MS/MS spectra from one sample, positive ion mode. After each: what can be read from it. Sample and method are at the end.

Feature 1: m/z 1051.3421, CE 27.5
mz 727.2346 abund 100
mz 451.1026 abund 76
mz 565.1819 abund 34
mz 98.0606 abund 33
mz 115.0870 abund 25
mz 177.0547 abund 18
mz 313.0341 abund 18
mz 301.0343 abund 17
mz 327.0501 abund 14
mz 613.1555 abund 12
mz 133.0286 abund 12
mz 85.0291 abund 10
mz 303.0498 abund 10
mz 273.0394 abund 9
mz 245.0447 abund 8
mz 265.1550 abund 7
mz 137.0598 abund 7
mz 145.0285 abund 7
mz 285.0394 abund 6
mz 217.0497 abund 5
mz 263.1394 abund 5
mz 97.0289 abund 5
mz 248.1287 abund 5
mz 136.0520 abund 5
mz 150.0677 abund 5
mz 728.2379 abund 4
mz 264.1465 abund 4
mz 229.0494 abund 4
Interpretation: Small ions: 115.0870 C5H11N2O+, 98.0606 C5H8NO+, 85.0291 C4H5O2+. Formula: undetermined. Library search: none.

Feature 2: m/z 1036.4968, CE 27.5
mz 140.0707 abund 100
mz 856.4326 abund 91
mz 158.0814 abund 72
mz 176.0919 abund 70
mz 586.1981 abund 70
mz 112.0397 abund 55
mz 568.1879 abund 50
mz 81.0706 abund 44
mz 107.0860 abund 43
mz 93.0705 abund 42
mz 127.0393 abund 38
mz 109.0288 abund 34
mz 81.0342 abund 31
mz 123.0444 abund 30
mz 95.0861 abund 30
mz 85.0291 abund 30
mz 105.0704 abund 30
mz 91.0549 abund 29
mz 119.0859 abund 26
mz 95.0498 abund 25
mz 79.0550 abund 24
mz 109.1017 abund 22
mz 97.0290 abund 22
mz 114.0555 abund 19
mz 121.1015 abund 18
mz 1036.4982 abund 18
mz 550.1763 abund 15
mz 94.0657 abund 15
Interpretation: Small ions: 158.0814 C7H12NO3+, 140.0707 C7H10NO2+, 127.0393 C6H7O3+, 123.0444 C7H7O2+, 121.1015 C9H13+, 119.0859 C9H11+, 114.0555 C5H8NO2+, 112.0397 C5H6NO2+, 109.1017 C8H13+, 109.0288 C6H5O2+, 107.0860 C8H11+, 105.0704 C8H9+, 97.0290 C5H5O2+, 95.0861 C7H11+, 95.0498 C6H7O+, 94.0657 C6H8N+, 93.0705 C7H9+, 91.0549 C7H7+, 85.0291 C4H5O2+, 81.0706 C6H9+, 81.0342 C5H5O+, 79.0550 C6H7+. Formula: undetermined. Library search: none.

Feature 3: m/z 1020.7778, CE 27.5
mz 173.1537 abund 100 C10H21O2+
mz 115.1122 abund 77 C7H15O+
mz 117.0914 abund 42 C6H13O2+
mz 101.0965 abund 16 C6H13O+
mz 115.0759 abund 12 C6H11O2+
mz 175.1333 abund 12 C9H19O3+
mz 231.1964 abund 10 C13H27O3+
mz 87.0448 abund 7 C4H7O2+
mz 159.1387 abund 7 C9H19O2+
mz 903.1834 abund 7
mz 931.2361 abund 7
mz 99.0808 abund 7 C6H11O+
mz 100.8741 abund 6
mz 585.0487 abund 6
mz 463.4768 abund 5
mz 466.6619 abund 5
Interpretation: Tentative composition C52H110NO17+. Confidence 0.64.
Possible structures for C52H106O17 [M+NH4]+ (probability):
  48% CCCCOCC(C)OCC(C)OCC(C)OCC(C)OCC(C)OCC(C)OCC(C)OCC(C)OCC(C)OCC(C)OCC(C)OCC(C)OCC(C)OCC(C)OCC(C)OCC(C)O
  52% none of these

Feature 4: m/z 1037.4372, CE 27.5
mz 169.0761 abund 100 C11H9N2+
mz 136.0758 abund 99 C8H10NO+
mz 159.0918 abund 63 C10H11N2+
mz 422.1825 abund 54
mz 440.1931 abund 46
mz 468.1881 abund 45
mz 130.0653 abund 32 C9H8N+
mz 181.0972 abund 27 C9H13N2O2+
mz 450.1776 abund 26
mz 170.0602 abund 23 C11H8NO+
mz 132.0809 abund 21 C9H10N+
mz 197.0712 abund 20 C12H9N2O+
mz 631.2508 abund 20
mz 158.0840 abund 19 C10H10N2+•
mz 91.0548 abund 19 C7H7+
mz 72.0816 abund 19 C4H10N+
mz 389.1824 abund 18
mz 226.1185 abund 16 C10H16N3O3+
mz 144.0809 abund 16 C10H10N+
mz 119.0495 abund 13 C8H7O+
mz 236.1028 abund 12 C11H14N3O3+
mz 211.0866 abund 12 C13H11N2O+
mz 208.1080 abund 12 C10H14N3O2+
mz 712.3088 abund 12
mz 171.0917 abund 11 C11H11N2+
mz 353.1609 abund 11
mz 296.1388 abund 11 C15H16N6O+•
mz 324.1342 abund 11
Interpretation: Tentative composition C51H61N10O14+. Confidence 0.58.

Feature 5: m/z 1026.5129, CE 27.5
mz 85.0291 abund 100 C4H5O2+
mz 71.0499 abund 48 C4H7O+
mz 81.0706 abund 32 C6H9+
mz 95.0861 abund 29 C7H11+
mz 107.0860 abund 28 C8H11+
mz 111.0444 abund 27 C6H7O2+
mz 129.0549 abund 27 C6H9O3+
mz 93.0704 abund 26 C7H9+
mz 109.1016 abund 24 C8H13+
mz 83.0498 abund 24 C5H7O+
mz 271.2422 abund 23 C20H31+
mz 105.0703 abund 23 C8H9+
mz 119.0858 abund 22 C9H11+
mz 121.1014 abund 22 C9H13+
mz 127.0392 abund 21 C6H7O3+
mz 159.1170 abund 16 C12H15+
mz 293.1231 abund 14 C12H21O8+
mz 91.0548 abund 13 C7H7+
mz 161.1327 abund 13 C12H17+
mz 109.0288 abund 13 C6H5O2+
mz 215.1796 abund 13 C16H23+
mz 147.1170 abund 13 C11H15+
mz 149.1326 abund 13 C11H17+
mz 147.0654 abund 12 C6H11O4+
mz 133.1013 abund 12 C10H13+
mz 79.0550 abund 12 C6H7+
mz 105.0186 abund 12 C3H5O4+
mz 163.1484 abund 11 C12H19+
Interpretation: Tentatively C=CC(C)(CCC=C(C)CCC=C(C)CCC=C(C)COC1OC(COC(=O)CC(=O)O)C(OC2OC(C)C(O)C(O)C2O)C(O)C1O)OC1OC(CO)C(OC2OC(C)C(O)C(O)C2O)C(O)C1O or a related isomer (C47H76O23, [M+NH4]+). Class: Prenol lipids. Confidence 0.52.
Possible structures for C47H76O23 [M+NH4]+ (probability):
  40% C=CC(C)(CCC=C(C)CCC=C(C)CCC=C(C)COC1OC(COC(=O)CC(=O)O)C(OC2OC(C)C(O)C(O)C2O)C(O)C1O)OC1OC(CO)C(OC2OC(C)C(O)C(O)C2O)C(O)C1O
  14% Nicotianoside IV, C=CC(C)(CCC=C(C)CCC=C(C)CCC=C(C)COC1OC(CO)C(OC2OC(C)C(O)C(O)C2O)C(O)C1O)OC1OC(COC(=O)CC(=O)O)C(OC2OC(C)C(O)C(O)C2O)C(O)C1O
  46% none of these

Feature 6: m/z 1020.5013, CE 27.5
mz 142.0864 abund 100 C7H12NO2+
mz 125.0600 abund 45 C7H9O2+
mz 840.4371 abund 43 C39H68O19+•
mz 160.0970 abund 34 C7H14NO3+
mz 79.0550 abund 32 C6H7+
mz 570.2031 abund 32 C22H36NO16+
mz 552.1926 abund 31
mz 98.0606 abund 28 C5H8NO+
mz 81.0706 abund 25 C6H9+
mz 107.0860 abund 23 C8H11+
mz 93.0705 abund 22 C7H9+
mz 109.0288 abund 18 C6H5O2+
mz 105.0704 abund 18 C8H9+
mz 127.0392 abund 17 C6H7O3+
mz 81.0342 abund 17 C5H5O+
mz 85.0291 abund 17 C4H5O2+
mz 95.0861 abund 16 C7H11+
mz 119.0859 abund 15 C9H11+
mz 91.0548 abund 13 C7H7+
mz 109.1016 abund 12 C8H13+
mz 534.1818 abund 11
mz 97.0290 abund 10 C5H5O2+
mz 1020.5029 abund 10 C48H78NO22+ precursor
mz 121.1015 abund 9 C9H13+
mz 147.1170 abund 7 C11H15+
mz 124.0760 abund 7 C7H10NO+
mz 80.0502 abund 6 C5H6N+
mz 95.0499 abund 6 C6H7O+
Interpretation: Tentative composition C48H78NO22+. Confidence 0.82.

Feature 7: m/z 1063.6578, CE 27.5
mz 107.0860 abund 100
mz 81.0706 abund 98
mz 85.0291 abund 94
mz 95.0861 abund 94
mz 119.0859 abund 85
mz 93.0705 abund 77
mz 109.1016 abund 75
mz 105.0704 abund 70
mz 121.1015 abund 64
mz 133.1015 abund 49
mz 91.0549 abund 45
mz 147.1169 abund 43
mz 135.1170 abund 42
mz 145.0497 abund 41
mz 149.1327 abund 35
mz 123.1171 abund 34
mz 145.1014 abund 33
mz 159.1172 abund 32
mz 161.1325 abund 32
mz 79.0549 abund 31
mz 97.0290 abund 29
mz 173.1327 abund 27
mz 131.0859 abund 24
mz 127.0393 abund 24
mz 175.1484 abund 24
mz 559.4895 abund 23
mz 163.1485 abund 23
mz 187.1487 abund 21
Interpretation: Small ions: 173.1327 C13H17+, 163.1485 C12H19+, 161.1325 C12H17+, 159.1172 C12H15+, 149.1327 C11H17+, 147.1169 C11H15+, 145.1014 C11H13+, 135.1170 C10H15+, 133.1015 C10H13+, 131.0859 C10H11+, 127.0393 C6H7O3+, 123.1171 C9H15+, 121.1015 C9H13+, 119.0859 C9H11+, 109.1016 C8H13+, 107.0860 C8H11+, 105.0704 C8H9+, 97.0290 C5H5O2+, 95.0861 C7H11+, 93.0705 C7H9+, 91.0549 C7H7+, 85.0291 C4H5O2+, 81.0706 C6H9+, 79.0549 C6H7+. Formula: undetermined. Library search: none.

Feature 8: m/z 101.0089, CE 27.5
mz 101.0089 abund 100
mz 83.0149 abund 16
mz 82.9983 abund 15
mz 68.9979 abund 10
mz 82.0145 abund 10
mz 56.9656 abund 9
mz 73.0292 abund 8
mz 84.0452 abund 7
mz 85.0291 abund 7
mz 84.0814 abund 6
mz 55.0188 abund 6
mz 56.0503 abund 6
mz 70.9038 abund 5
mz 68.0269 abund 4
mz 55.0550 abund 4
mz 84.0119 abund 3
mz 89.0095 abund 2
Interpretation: Mass differences fit H2O to 82.9983. Formula: undetermined. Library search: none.

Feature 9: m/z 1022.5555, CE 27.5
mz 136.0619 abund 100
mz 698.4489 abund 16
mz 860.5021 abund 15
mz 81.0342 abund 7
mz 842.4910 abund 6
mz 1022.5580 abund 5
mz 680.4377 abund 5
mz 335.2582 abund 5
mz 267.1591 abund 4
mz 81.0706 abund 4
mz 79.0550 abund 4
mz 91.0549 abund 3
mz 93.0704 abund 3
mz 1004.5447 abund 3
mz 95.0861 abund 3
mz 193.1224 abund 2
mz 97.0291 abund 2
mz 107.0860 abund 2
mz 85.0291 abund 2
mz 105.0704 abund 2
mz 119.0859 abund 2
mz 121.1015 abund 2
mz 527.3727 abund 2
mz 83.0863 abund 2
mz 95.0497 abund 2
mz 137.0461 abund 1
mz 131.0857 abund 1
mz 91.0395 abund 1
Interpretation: Mass differences fit C12H20O10 to 698.4489. Small ions: 136.0619 C5H6N5+, 81.0342 C5H5O+. Formula: undetermined. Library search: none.

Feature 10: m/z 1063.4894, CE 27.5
mz 169.0761 abund 100 C11H9N2+
mz 466.2454 abund 76
mz 136.0759 abund 73 C8H10NO+
mz 86.0971 abund 56 C5H12N+
mz 494.2401 abund 51
mz 159.0918 abund 49 C10H11N2+
mz 353.1608 abund 37
mz 170.0602 abund 32 C11H8NO+
mz 130.0653 abund 28 C9H8N+
mz 144.0808 abund 25 C10H10N+
mz 212.1031 abund 25 C9H14N3O3+
mz 181.0972 abund 23 C9H13N2O2+
mz 197.0711 abund 21 C12H9N2O+
mz 91.0549 abund 20 C7H7+
mz 438.2499 abund 18
mz 368.1610 abund 16 C20H22N3O4+
mz 132.0811 abund 16 C9H10N+
mz 171.0920 abund 15 C11H11N2+
mz 336.1341 abund 14
mz 675.3132 abund 14
mz 280.1690 abund 14 C17H20N4+•
mz 325.1864 abund 13
mz 389.1822 abund 12
mz 268.1446 abund 11 C16H18N3O+
mz 351.1337 abund 11
mz 119.0495 abund 10 C8H7O+
mz 854.4177 abund 10
mz 511.2675 abund 10
Interpretation: Tentative composition C54H67N10O13+. Confidence 0.75.

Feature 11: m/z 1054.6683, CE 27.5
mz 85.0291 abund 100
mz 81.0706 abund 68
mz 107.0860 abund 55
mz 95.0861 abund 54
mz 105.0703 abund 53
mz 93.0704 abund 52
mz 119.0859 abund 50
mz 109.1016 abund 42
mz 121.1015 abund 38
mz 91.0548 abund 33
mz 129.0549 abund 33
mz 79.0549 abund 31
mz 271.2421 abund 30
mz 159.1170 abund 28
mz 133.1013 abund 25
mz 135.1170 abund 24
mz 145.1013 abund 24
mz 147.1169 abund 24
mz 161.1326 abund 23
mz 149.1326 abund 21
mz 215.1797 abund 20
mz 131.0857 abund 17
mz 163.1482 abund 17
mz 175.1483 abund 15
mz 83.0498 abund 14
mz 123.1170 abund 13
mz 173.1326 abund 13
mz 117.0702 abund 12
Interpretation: Small ions: 173.1326 C13H17+, 163.1482 C12H19+, 161.1326 C12H17+, 159.1170 C12H15+, 149.1326 C11H17+, 147.1169 C11H15+, 145.1013 C11H13+, 135.1170 C10H15+, 133.1013 C10H13+, 131.0857 C10H11+, 129.0549 C6H9O3+, 123.1170 C9H15+, 121.1015 C9H13+, 119.0859 C9H11+, 117.0702 C9H9+, 109.1016 C8H13+, 107.0860 C8H11+, 105.0703 C8H9+, 95.0861 C7H11+, 93.0704 C7H9+, 91.0548 C7H7+, 85.0291 C4H5O2+, 83.0498 C5H7O+, 81.0706 C6H9+, 79.0549 C6H7+. Formula: undetermined. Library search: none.

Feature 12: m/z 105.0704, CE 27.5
mz 105.0704 abund 100 C8H9+ precursor
mz 79.0550 abund 49 C6H7+ (C2H2 lost)
mz 103.0548 abund 31
mz 53.0395 abund 19 C4H5+ (C4H4 lost)
mz 95.0498 abund 17
mz 59.0694 abund 10
mz 77.0394 abund 4 C6H5+ (C2H4 lost)
mz 58.0661 abund 4
mz 88.0481 abund 3
mz 61.0850 abund 2
mz 51.0238 abund 2 C4H3+ (C4H6 lost)
mz 60.0816 abund 2
mz 65.0394 abund 2
mz 81.0344 abund 2
mz 60.0452 abund 1
mz 70.0376 abund 1
mz 96.0450 abund 1
mz 87.0641 abund 1
mz 55.0186 abund 1
Interpretation: Tentative composition C8H9+. This spectrum alone may not be enough to confirm it. Confidence 0.66.
Possible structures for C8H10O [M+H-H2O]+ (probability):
  23% 2-Phenylethanol, OCCc1ccccc1
  4% 1-Phenylethanol, CC(O)c1ccccc1
  73% none of these

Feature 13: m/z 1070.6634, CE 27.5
mz 81.0706 abund 100 C6H9+
mz 95.0861 abund 82 C7H11+
mz 107.0860 abund 81 C8H11+
mz 93.0705 abund 80 C7H9+
mz 105.0704 abund 74 C8H9+
mz 119.0859 abund 70 C9H11+
mz 121.1015 abund 60 C9H13+
mz 109.1016 abund 57 C8H13+
mz 91.0549 abund 56 C7H7+
mz 85.0291 abund 54 C4H5O2+
mz 271.2422 abund 52 C20H31+
mz 79.0550 abund 48 C6H7+
mz 159.1170 abund 37 C12H15+
mz 133.1014 abund 34 C10H13+
mz 147.1170 abund 33 C11H15+
mz 161.1326 abund 32 C12H17+
mz 149.1326 abund 30 C11H17+
mz 135.1170 abund 29 C10H15+
mz 145.1013 abund 29 C11H13+
mz 131.0858 abund 28 C10H11+
mz 215.1797 abund 27 C16H23+
mz 163.0603 abund 27 C6H11O5+
mz 145.0497 abund 26 C6H9O4+
mz 163.1483 abund 24 C12H19+
mz 97.0289 abund 23 C5H5O2+
mz 123.1171 abund 22 C9H15+
mz 175.1484 abund 20 C13H19+
mz 173.1327 abund 19 C13H17+
Interpretation: Tentative composition C56H96NO18+. Confidence 0.63.

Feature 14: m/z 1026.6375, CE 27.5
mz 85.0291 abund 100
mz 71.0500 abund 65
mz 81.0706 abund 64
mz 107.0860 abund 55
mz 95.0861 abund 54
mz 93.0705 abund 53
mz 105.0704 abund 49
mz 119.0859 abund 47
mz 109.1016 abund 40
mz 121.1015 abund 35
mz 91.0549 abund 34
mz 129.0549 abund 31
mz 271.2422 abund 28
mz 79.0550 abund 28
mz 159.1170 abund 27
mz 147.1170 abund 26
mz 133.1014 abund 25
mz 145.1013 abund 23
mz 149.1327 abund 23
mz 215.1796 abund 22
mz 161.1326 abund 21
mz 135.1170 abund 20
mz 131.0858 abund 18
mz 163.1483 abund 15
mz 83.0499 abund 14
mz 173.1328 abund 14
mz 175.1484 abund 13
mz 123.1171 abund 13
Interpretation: Small ions: 173.1328 C13H17+, 163.1483 C12H19+, 161.1326 C12H17+, 159.1170 C12H15+, 149.1327 C11H17+, 147.1170 C11H15+, 145.1013 C11H13+, 135.1170 C10H15+, 133.1014 C10H13+, 131.0858 C10H11+, 129.0549 C6H9O3+, 123.1171 C9H15+, 121.1015 C9H13+, 119.0859 C9H11+, 109.1016 C8H13+, 107.0860 C8H11+, 105.0704 C8H9+, 95.0861 C7H11+, 93.0705 C7H9+, 91.0549 C7H7+, 85.0291 C4H5O2+, 83.0499 C5H7O+, 81.0706 C6H9+, 79.0550 C6H7+. Formula: undetermined. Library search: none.

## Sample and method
Source given for the study: Lycium chinense
Instrument: Q Exactive
Title: Reference metabolome of Lycium chinense, several tissues, redundant spectra removed
